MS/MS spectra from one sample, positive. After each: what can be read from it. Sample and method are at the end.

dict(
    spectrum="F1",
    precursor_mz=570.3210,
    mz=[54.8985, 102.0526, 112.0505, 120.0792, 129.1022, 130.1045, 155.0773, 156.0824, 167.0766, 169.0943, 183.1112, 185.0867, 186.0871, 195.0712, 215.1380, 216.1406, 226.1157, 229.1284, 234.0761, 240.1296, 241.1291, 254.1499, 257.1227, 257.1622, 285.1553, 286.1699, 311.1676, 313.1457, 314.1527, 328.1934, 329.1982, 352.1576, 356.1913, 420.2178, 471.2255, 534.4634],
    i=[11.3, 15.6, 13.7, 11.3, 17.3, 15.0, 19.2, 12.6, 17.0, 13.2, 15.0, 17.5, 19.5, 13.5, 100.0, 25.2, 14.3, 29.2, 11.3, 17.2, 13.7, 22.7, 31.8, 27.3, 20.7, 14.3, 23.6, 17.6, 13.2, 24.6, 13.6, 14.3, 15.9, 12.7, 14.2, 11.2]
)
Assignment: No confident match or formula. It comes off at 2.5 min.

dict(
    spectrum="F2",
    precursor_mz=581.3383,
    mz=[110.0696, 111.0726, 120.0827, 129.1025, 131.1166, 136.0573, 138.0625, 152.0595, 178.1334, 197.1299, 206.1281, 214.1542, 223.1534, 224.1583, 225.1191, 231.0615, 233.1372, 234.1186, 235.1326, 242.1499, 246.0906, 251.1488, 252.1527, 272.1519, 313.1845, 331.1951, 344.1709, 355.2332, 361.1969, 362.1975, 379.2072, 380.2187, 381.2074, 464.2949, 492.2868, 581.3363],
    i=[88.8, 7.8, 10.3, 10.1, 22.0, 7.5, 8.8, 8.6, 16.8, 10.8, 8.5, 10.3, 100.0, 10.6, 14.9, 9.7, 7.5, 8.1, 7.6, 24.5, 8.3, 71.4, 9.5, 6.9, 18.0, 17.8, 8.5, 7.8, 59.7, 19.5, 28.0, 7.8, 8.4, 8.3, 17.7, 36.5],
    label=["C5H8N3+", "", "", "", "C6H15N2O+", "", "", "", "C10H16N3+", "", "C11H16N3O+", "C10H20N3O2+", "", "", "", "", "", "C7H16N5O4+", "C14H19O3+", "", "C17H12NO+", "", "", "", "", "", "", "", "", "", "", "", "C13H29N6O7+", "C22H38N7O4+", "C23H38N7O5+ (loss of C3H7NO2)", "C26H45N8O7+ (precursor)"]
)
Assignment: Ion C26H45N8O7+, likely [M+H]+ of C26H44N8O7; structure open. Class: Polypeptides. It comes off at 2.7 min.
Possible structures for C26H44N8O7 [M+H]+ (probability): CC(C)CC(NC(=O)C(N)Cc1cnc[nH]1)C(=O)NC(CCC(N)=O)C(=O)NC(CC(C)C)C(=O)NC(C)C(=O)O (in silico) 0.08; CC(C)CC(N)C(=O)NC(Cc1cnc[nH]1)C(=O)NC(CCC(N)=O)C(=O)NC(CC(C)C)C(=O)NC(C)C(=O)O (in silico) 0.04; not listed 0.88

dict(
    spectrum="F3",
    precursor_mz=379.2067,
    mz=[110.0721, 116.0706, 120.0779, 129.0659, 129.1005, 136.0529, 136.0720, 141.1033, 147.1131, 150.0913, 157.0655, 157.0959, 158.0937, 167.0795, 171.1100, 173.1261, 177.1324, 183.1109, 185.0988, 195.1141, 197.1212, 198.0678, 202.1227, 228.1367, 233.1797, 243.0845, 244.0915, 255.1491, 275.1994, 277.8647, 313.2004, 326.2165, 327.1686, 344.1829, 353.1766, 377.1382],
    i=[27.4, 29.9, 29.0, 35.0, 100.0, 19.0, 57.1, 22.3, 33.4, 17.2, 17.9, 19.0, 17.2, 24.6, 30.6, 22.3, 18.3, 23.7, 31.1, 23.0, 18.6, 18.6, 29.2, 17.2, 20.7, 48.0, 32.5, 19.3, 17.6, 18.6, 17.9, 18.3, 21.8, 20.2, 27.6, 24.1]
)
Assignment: By mass alone: 150.0913 C9H12NO+, 116.0706 C5H10NO2+. It comes off at 2.7 min.

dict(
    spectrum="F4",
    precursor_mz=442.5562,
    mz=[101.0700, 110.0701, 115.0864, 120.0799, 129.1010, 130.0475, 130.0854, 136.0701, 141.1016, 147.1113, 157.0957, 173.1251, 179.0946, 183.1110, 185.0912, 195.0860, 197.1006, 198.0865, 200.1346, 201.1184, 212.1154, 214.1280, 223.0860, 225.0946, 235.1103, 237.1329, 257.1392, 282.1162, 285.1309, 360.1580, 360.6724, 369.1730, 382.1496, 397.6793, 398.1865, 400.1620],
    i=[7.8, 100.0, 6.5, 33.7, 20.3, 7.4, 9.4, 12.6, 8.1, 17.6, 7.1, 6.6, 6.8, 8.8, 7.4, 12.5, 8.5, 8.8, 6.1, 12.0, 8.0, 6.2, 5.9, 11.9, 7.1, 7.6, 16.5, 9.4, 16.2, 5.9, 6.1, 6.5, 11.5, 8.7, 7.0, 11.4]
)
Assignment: By mass alone: 147.1113 C6H15N2O2+, 115.0864 C5H11N2O+, 110.0701 C5H8N3+, 101.0700 C4H9N2O+. Often a marker: 110.0701 (histidine immonium); isomers are possible. It comes off at 2.8 min.

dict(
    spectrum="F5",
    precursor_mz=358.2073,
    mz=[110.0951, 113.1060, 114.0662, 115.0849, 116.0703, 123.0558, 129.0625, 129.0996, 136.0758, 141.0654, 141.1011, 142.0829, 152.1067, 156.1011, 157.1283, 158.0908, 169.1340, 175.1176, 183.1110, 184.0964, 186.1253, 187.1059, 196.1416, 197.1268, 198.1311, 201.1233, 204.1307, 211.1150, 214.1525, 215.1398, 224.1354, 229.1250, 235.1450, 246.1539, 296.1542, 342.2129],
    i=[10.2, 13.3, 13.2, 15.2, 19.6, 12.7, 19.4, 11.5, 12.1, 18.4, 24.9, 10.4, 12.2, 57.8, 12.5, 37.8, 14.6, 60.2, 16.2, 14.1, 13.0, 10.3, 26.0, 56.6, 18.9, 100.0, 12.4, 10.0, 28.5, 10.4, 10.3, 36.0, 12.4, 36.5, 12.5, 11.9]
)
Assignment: By mass alone: 152.1067 C9H14NO+, 136.0758 C8H10NO+, 116.0703 C5H10NO2+, 115.0849 C5H11N2O+, 113.1060 C6H13N2+. It comes off at 2.9 min.

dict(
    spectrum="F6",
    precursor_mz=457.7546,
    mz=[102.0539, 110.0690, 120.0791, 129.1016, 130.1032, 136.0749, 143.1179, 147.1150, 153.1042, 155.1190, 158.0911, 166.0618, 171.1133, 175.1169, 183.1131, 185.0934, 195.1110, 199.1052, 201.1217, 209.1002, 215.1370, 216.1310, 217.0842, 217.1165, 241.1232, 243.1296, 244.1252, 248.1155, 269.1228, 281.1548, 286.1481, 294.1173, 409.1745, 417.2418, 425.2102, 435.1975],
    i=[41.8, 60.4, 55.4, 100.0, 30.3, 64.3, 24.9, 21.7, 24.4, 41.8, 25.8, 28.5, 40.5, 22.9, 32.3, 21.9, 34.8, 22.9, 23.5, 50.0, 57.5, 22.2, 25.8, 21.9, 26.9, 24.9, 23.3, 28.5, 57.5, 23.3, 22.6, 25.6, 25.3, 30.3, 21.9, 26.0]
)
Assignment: By mass alone: 143.1179 C7H15N2O+, 102.0539 C4H8NO2+. It comes off at 2.9 min.

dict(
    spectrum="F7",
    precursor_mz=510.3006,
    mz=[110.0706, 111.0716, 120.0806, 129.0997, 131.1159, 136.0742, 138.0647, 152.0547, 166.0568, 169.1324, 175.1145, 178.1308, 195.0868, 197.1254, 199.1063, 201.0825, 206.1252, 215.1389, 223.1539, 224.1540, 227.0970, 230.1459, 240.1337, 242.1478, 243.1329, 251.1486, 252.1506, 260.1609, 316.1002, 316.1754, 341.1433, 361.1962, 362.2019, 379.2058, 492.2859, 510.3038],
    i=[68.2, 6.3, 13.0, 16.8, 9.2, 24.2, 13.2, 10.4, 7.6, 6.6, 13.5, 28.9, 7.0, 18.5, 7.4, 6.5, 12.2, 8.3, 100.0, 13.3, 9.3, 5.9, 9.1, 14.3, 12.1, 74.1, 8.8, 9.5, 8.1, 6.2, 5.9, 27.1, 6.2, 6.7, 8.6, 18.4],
    label=["C5H8N3+", "", "", "", "", "C8H10NO+", "C6H8N3O+", "", "", "C9H17N2O+", "", "", "C8H11N4O2+", "C8H15N5O+•", "C9H15N2O3+", "", "", "C10H19N2O3+", "", "C17H20+•", "C5H15N4O6+", "", "C11H18N3O3+", "C11H20N3O3+", "", "", "", "", "C9H14N7O6+", "", "C14H21N4O6+", "C17H25N6O3+", "", "C17H27N6O4+", "", "C23H40N7O6+ (precursor)"]
)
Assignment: Ion C23H40N7O6+, likely [M+H]+ of C23H39N7O6; structure open. It comes off at 3.1 min.

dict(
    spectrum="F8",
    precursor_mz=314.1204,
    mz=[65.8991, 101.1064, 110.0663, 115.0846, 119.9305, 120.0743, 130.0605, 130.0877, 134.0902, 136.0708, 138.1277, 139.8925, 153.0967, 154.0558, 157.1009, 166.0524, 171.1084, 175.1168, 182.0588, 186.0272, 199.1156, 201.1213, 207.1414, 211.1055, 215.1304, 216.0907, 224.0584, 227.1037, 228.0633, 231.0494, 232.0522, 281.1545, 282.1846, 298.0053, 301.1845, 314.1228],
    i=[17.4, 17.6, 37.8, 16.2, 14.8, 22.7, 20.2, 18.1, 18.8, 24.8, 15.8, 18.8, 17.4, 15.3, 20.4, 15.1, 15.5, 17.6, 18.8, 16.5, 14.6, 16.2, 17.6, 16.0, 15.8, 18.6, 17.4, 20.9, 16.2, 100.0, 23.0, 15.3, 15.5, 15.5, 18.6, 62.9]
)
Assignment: By mass alone: 157.1009 C12H13+, 101.1064 C5H13N2+. It comes off at 3.2 min.

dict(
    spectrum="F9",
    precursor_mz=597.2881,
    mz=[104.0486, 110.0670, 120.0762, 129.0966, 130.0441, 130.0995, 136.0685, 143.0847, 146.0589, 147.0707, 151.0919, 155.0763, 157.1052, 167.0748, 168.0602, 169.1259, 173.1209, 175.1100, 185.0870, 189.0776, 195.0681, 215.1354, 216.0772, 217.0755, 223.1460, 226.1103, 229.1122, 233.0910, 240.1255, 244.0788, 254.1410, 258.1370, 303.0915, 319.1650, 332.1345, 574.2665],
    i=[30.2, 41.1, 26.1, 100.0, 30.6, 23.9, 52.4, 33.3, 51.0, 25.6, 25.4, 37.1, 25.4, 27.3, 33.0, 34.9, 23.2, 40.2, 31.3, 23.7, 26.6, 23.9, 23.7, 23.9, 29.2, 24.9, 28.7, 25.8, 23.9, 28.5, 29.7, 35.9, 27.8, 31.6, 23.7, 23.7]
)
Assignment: By mass alone: 143.0847 C11H11+, 104.0486 C7H6N+. It comes off at 3.2 min.

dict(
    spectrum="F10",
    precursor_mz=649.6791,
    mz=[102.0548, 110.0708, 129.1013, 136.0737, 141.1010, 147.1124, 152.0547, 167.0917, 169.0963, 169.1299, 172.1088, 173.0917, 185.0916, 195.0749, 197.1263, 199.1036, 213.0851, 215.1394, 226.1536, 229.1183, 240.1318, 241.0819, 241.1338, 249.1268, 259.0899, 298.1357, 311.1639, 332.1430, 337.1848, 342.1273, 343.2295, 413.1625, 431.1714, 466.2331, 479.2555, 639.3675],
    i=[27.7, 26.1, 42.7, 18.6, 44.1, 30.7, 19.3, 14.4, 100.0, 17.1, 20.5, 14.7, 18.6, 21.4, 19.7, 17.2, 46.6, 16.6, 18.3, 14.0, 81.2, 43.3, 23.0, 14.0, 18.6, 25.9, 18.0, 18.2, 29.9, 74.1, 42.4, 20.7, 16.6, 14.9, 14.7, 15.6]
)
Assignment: By mass alone: 102.0548 C4H8NO2+. It comes off at 3.2 min.

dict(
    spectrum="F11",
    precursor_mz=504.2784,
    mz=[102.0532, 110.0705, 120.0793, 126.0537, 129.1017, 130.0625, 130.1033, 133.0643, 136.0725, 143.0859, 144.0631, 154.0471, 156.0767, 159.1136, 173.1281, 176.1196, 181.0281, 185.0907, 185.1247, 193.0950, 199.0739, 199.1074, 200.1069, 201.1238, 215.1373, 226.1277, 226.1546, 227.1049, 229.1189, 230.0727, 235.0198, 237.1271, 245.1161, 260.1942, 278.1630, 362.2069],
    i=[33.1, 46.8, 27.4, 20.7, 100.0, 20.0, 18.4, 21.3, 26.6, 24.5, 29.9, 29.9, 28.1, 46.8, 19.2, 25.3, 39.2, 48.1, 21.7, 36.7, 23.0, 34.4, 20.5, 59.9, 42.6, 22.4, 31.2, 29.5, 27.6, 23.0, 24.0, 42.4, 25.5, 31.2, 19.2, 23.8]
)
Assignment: By mass alone: 143.0859 C11H11+, 102.0532 C4H8NO2+. It comes off at 3.3 min.

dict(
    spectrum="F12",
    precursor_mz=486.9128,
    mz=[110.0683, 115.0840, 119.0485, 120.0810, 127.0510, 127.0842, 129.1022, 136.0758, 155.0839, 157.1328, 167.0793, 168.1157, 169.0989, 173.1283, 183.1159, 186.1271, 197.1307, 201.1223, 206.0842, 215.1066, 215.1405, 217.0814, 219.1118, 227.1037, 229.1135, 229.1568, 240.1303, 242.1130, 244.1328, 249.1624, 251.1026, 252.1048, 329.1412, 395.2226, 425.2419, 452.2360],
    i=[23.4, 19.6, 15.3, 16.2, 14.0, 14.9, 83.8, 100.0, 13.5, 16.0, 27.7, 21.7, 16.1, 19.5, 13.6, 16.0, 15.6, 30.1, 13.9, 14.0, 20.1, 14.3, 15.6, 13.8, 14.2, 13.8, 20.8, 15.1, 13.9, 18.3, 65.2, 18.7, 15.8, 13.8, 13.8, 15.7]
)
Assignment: By mass alone: 136.0758 C8H10NO+. Often a marker: 136.0758 (tyrosine immonium); isomers are possible. It comes off at 3.3 min.

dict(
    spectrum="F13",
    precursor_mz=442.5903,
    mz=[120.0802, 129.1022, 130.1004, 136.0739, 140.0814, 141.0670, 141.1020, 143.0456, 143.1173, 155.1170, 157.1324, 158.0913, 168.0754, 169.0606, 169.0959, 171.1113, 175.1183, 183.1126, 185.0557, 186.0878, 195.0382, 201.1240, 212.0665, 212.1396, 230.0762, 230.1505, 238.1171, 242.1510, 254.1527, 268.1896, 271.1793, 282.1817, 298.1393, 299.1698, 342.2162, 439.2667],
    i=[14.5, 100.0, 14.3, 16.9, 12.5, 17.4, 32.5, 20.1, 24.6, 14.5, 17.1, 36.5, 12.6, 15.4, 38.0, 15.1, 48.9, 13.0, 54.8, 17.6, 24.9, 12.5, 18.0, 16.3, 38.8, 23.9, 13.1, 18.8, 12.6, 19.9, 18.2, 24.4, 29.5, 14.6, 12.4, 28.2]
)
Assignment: By mass alone: 141.1020 C7H13N2O+. It comes off at 3.3 min.

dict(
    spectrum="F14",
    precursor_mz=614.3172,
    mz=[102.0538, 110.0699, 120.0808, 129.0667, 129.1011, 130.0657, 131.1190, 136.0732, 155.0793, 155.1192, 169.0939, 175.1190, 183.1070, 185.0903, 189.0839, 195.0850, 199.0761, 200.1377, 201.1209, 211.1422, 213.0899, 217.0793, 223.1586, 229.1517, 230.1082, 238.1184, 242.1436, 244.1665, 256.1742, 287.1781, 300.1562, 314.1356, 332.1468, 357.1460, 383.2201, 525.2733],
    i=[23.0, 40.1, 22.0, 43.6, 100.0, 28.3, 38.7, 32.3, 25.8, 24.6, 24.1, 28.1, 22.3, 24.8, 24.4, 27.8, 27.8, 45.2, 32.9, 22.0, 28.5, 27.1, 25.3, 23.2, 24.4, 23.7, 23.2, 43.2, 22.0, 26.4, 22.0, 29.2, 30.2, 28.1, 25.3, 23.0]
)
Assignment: By mass alone: 102.0538 C4H8NO2+. It comes off at 3.3 min.

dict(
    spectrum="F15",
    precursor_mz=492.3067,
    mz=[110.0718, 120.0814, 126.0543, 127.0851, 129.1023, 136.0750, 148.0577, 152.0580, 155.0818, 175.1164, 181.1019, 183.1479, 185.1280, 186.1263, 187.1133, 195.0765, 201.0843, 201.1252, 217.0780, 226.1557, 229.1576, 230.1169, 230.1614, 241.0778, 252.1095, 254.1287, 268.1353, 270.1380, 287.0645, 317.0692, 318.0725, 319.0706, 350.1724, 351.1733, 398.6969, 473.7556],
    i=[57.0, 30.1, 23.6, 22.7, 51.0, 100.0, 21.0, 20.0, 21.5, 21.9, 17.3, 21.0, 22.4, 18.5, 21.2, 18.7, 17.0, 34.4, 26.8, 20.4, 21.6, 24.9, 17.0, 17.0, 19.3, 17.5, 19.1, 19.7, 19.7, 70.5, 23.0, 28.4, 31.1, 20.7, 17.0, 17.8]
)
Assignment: Not annotated. It comes off at 3.4 min.

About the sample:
Organism or sample type: Homo sapiens
Mass spectrometer: maXis
Material: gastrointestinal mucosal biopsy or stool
Method: aqueous extract, maXis
Dataset: Human dataset
